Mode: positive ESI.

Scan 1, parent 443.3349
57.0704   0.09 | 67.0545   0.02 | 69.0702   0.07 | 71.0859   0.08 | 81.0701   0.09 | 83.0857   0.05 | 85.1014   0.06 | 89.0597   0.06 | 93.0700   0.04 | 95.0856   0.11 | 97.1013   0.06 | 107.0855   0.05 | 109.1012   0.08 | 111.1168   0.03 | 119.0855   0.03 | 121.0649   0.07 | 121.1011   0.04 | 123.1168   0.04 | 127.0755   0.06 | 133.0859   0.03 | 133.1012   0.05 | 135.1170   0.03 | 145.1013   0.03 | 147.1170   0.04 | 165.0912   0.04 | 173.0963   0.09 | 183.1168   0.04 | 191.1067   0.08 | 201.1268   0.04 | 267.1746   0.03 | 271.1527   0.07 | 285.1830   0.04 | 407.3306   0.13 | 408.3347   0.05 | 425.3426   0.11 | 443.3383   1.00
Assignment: Best ion formula, uncertain: C23H48NaO6+. This ion alone may not settle the call. Elutes at 296 s.
Assigned peaks: 443.3383 C23H48NaO6+ precursor; 271.1527 C12H24NaO5+; 165.0912 C10H13O2+; 147.1170 C11H15+; 145.1013 C11H13+; 135.1170 C10H15+; 133.1012 C10H13+; 127.0755 C7H11O2+; 123.1168 C9H15+; 121.1011 C9H13+; 121.0649 C8H9O+; 119.0855 C9H11+; 111.1168 C8H15+; 109.1012 C8H13+; 107.0855 C8H11+; 97.1013 C7H13+; 95.0856 C7H11+; 93.0700 C7H9+; 85.1014 C6H13+; 83.0857 C6H11+; 81.0701 C6H9+; 71.0859 C5H11+; 69.0702 C5H9+; 67.0545 C5H7+; 57.0704 C4H9+

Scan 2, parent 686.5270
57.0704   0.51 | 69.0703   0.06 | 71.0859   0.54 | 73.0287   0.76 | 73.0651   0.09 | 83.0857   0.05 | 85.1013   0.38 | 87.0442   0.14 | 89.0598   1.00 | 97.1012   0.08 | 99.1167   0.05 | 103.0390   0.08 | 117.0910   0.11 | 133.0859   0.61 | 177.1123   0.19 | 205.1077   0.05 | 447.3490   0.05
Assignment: Low-mass fragments fit 103.0390 C4H7O3+, 99.1167 C7H15+, 97.1012 C7H13+, 89.0598 C4H9O2+, 87.0442 C4H7O2+, 85.1013 C6H13+, 83.0857 C6H11+, 73.0287 C3H5O2+, 71.0859 C5H11+, 69.0703 C5H9+, 57.0704 C4H9+. Elutes at 296 s.

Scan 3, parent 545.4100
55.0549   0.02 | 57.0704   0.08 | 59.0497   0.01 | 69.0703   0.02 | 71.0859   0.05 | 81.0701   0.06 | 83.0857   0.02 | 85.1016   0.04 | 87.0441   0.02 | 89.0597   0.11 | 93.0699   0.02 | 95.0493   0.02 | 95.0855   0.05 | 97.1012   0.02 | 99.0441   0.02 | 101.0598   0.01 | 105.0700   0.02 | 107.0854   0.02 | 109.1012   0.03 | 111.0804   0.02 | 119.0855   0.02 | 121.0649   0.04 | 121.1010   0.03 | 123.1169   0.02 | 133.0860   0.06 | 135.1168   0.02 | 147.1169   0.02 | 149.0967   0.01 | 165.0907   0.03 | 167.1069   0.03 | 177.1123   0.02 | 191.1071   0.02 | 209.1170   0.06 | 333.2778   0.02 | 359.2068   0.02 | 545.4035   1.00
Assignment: Low-mass fragments fit 149.0967 C10H13O+, 147.1169 C11H15+, 135.1168 C10H15+, 123.1169 C9H15+, 121.1010 C9H13+, 119.0855 C9H11+, 109.1012 C8H13+, 107.0854 C8H11+, 105.0700 C8H9+, 97.1012 C7H13+, 95.0855 C7H11+, 93.0699 C7H9+, 89.0597 C4H9O2+, 87.0441 C4H7O2+, 85.1016 C6H13+, 83.0857 C6H11+, 81.0701 C6H9+, 71.0859 C5H11+, 69.0703 C5H9+, 59.0497 C3H7O+, 57.0704 C4H9+, 55.0549 C4H7+. Elutes at 297 s.

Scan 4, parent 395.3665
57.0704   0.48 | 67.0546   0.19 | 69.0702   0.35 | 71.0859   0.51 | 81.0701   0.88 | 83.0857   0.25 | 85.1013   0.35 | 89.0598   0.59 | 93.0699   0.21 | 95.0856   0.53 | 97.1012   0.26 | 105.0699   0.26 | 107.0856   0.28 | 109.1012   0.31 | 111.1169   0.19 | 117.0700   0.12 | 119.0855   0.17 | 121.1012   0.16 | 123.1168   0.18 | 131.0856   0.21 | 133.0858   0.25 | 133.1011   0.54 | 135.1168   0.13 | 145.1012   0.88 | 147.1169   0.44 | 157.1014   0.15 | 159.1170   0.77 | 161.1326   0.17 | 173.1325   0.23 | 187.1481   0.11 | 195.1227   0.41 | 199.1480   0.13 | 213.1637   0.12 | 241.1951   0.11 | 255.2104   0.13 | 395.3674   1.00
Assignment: C29H47+; most likely C29H50O2 as [M+H-2H2O]+. No structure assigned. Elutes at 298 s.
Assigned peaks: 395.3674 C29H47+ precursor; 255.2104 C19H27+; 241.1951 C18H25+; 213.1637 C16H21+; 199.1480 C15H19+; 187.1481 C14H19+; 173.1325 C13H17+; 161.1326 C12H17+; 159.1170 C12H15+; 157.1014 C12H13+; 147.1169 C11H15+; 145.1012 C11H13+; 135.1168 C10H15+; 133.1011 C10H13+; 131.0856 C10H11+; 123.1168 C9H15+; 121.1012 C9H13+; 119.0855 C9H11+; 117.0700 C9H9+; 111.1169 C8H15+; 109.1012 C8H13+; 107.0856 C8H11+; 105.0699 C8H9+; 97.1012 C7H13+; 95.0856 C7H11+; 93.0699 C7H9+; 85.1013 C6H13+; 83.0857 C6H11+; 81.0701 C6H9+; 71.0859 C5H11+; 69.0702 C5H9+; 67.0546 C5H7+; 57.0704 C4H9+

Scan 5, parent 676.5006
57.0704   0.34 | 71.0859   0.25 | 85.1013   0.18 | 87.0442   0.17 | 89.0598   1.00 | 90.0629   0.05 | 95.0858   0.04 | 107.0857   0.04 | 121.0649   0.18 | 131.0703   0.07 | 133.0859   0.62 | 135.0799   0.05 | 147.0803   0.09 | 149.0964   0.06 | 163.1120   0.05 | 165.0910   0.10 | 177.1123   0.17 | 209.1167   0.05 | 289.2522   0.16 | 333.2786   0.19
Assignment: [M+NH4]+ of C36H66O10; a weak lead is CCCCCCCCCCCCc1ccc(OCCOCCOCCOCCOCCOCCOCCOCCOCCO)cc1 or something close to it. Elutes at 298 s.
Assigned peaks: 333.2786 C22H37O2+; 289.2522 C20H33O+; 209.1167 C12H17O3+; 165.0910 C10H13O2+; 163.1120 C11H15O+; 149.0964 C10H13O+; 147.0803 C10H11O+; 135.0799 C9H11O+; 131.0703 C6H11O3+; 121.0649 C8H9O+; 107.0857 C8H11+; 95.0858 C7H11+; 87.0442 C4H7O2+; 85.1013 C6H13+; 71.0859 C5H11+; 57.0704 C4H9+
Candidates for C36H66O10 [M+NH4]+, with the chance of each: CCCCCCCCCCCCc1ccc(OCCOCCOCCOCCOCCOCCOCCOCCOCCO)cc1: 0.31; other: 0.69

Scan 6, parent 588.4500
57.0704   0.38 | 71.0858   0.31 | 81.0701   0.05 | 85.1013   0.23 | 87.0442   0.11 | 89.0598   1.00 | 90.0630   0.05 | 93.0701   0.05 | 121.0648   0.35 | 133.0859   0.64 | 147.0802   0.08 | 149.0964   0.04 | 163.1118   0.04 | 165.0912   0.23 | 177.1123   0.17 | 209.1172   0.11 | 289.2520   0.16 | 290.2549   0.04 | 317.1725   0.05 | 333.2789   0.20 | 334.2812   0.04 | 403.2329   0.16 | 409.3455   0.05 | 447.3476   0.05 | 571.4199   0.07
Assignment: [M+NH4]+ of C32H58O8; a weak lead is CCCCCCCCCCCCc1ccc(OCCOCCOCCOCCOCCOCCOCCO)cc1 or something close to it. Elutes at 299 s.
Assigned peaks: 571.4199 C32H59O8+ (NH3 lost); 409.3455 C29H45O+; 403.2329 C20H35O8+; 289.2520 C20H33O+; 209.1172 C12H17O3+; 165.0912 C10H13O2+; 163.1118 C11H15O+; 149.0964 C10H13O+; 147.0802 C10H11O+; 121.0648 C8H9O+; 93.0701 C7H9+; 87.0442 C4H7O2+; 85.1013 C6H13+; 81.0701 C6H9+; 71.0858 C5H11+; 57.0704 C4H9+
Candidates for C32H58O8 [M+NH4]+, with the chance of each: CCCCCCCCCCCCc1ccc(OCCOCCOCCOCCOCCOCCOCCO)cc1: 0.09; CCCCCCCCCCC(C)c1ccc(OCCOCCOCCOCCOCCOCCOCCO)cc1 (in silico): 0.03; other: 0.88

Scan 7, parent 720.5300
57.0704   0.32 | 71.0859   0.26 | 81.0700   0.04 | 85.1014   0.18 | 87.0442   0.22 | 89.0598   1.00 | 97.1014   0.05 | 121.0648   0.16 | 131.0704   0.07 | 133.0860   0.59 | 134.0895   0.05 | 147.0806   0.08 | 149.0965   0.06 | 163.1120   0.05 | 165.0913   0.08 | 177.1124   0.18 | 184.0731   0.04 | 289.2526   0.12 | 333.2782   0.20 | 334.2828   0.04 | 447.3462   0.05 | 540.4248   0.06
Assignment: Best ion formula, uncertain: C38H74NO11+. Elutes at 299 s.
Assigned peaks: 540.4248 C31H58NO6+; 333.2782 C22H37O2+; 289.2526 C20H33O+; 165.0913 C10H13O2+; 163.1120 C11H15O+; 149.0965 C10H13O+; 147.0806 C10H11O+; 131.0704 C6H11O3+; 121.0648 C8H9O+; 97.1014 C7H13+; 87.0442 C4H7O2+; 85.1014 C6H13+; 81.0700 C6H9+; 71.0859 C5H11+; 57.0704 C4H9+
Candidates for C38H70O11 [M+NH4]+, with the chance of each: CCCCCCCCCCCCc1ccc(OCCOCCOCCOCCOCCOCCOCCOCCOCCOCCO)cc1 (in silico): 0.22; other: 0.78

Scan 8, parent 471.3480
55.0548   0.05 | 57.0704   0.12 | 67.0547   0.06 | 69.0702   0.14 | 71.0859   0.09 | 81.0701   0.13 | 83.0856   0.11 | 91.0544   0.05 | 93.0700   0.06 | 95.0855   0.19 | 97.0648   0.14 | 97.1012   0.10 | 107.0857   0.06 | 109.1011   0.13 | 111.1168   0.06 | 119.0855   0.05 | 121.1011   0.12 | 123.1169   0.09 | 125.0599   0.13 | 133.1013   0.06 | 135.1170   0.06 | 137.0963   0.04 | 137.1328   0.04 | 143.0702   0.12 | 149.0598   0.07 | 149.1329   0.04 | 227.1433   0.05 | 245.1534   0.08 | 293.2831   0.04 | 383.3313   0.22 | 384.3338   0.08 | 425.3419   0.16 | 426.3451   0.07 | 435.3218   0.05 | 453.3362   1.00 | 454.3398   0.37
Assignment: C30H47O4+; most likely C30H46O4 as [M+H]+. No structure assigned. This scan alone may not settle the call. Elutes at 299 s.
Assigned peaks: 453.3362 C30H45O3+ (H2O lost); 425.3419 C29H45O2+ (CH2O2 lost); 383.3313 C27H43O+ (C3H4O3 lost); 293.2831 C20H37O+; 245.1534 C16H21O2+; 227.1433 C16H19O+; 149.1329 C11H17+; 149.0598 C9H9O2+; 143.0702 C7H11O3+; 137.1328 C10H17+; 137.0963 C9H13O+; 135.1170 C10H15+; 133.1013 C10H13+; 125.0599 C7H9O2+; 123.1169 C9H15+; 121.1011 C9H13+; 119.0855 C9H11+; 111.1168 C8H15+; 109.1011 C8H13+; 107.0857 C8H11+; 97.1012 C7H13+; 97.0648 C6H9O+; 95.0855 C7H11+; 93.0700 C7H9+; 91.0544 C7H7+; 83.0856 C6H11+; 81.0701 C6H9+; 71.0859 C5H11+; 69.0702 C5H9+; 67.0547 C5H7+; 57.0704 C4H9+; 55.0548 C4H7+

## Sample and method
Sample origin: Homo sapiens
Mass spectrometer: Q Exactive
Sample metadata: time: day 5; extract: ethanol-water (9:1); material: arm skin swab; method: C18 reverse phase, positive ESI, Q Exactive
